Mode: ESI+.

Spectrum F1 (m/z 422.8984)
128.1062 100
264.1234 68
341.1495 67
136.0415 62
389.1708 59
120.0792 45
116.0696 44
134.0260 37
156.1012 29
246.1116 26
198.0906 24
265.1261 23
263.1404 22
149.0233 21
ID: Fragments with one fitting formula: 116.0696 C5H10NO2+. Observed at 4.0 min.

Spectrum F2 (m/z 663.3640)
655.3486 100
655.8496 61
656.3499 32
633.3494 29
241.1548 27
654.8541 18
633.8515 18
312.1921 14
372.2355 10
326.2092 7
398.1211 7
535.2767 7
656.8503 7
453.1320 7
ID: Losses from the precursor: CH2O to 633.3494. Observed at 4.5 min.

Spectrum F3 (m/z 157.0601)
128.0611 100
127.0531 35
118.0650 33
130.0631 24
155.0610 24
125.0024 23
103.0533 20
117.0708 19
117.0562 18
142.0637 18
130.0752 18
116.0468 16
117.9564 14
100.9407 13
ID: Unassigned. Observed at 4.9 min.

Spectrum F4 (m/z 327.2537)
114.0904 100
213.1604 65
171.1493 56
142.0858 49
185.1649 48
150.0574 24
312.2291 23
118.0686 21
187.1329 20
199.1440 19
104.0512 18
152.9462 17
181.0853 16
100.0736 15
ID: No annotation. Observed at 5.0 min.

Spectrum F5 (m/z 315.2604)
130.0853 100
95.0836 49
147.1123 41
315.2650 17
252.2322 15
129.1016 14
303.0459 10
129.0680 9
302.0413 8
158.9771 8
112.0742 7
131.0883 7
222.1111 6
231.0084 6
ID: C17H35N2O3+; most likely C17H34N2O3 as [M+H]+. No structure assigned. Likely class: Carboxylic acids and derivatives. Observed at 7.5 min.
Peak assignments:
  315.2650 C17H35N2O3+ precursor
  252.2322 C16H30NO+ loss of CH5NO2
  147.1123 C6H15N2O2+ loss of C11H20O
  130.0853 C6H12NO2+ loss of C11H23NO
  129.1016 C6H13N2O+ loss of C11H22O2
  129.0680 C10H9+ loss of C7H26N2O3
  112.0742 C6H10NO+
  95.0836 C7H11+

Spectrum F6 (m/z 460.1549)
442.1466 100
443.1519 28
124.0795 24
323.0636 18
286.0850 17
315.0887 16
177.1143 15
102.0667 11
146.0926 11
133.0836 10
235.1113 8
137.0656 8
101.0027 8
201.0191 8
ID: Losses from the precursor: H2O to 442.1466. Observed at 7.9 min.

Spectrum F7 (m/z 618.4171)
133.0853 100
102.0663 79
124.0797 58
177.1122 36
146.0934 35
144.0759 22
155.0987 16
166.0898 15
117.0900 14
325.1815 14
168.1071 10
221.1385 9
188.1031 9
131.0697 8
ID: Tentative composition C33H56N5O6+. This scan alone may not settle the call. Observed at 8.3 min.
Peak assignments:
  144.0759 C5H10N3O2+
  131.0697 C6H11O3+
  117.0900 C6H13O2+
  102.0663 C3H8N3O+

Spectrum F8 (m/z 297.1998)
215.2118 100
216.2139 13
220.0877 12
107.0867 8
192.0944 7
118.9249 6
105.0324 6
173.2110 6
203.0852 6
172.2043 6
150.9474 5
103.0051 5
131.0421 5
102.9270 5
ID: Fragments with one fitting formula: 172.2043 C11H26N+, 107.0867 C8H11+. Observed at 9.4 min.

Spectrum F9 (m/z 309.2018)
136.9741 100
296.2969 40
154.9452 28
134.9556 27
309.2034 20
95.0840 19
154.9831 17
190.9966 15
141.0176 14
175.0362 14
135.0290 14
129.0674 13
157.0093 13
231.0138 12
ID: No annotation. Observed at 9.4 min.

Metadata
Species: Photorhabdus or Xenorhabdus
Mass spectrometer: impact
Preparation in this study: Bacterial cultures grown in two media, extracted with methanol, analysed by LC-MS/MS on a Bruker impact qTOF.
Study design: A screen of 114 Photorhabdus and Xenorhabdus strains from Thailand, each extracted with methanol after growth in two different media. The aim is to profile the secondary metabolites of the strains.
Material: bacterial culture extract
Extract: methanol
Method: Bruker impact qTOF LC-MS/MS
Project: PhotoXeno Thai screen
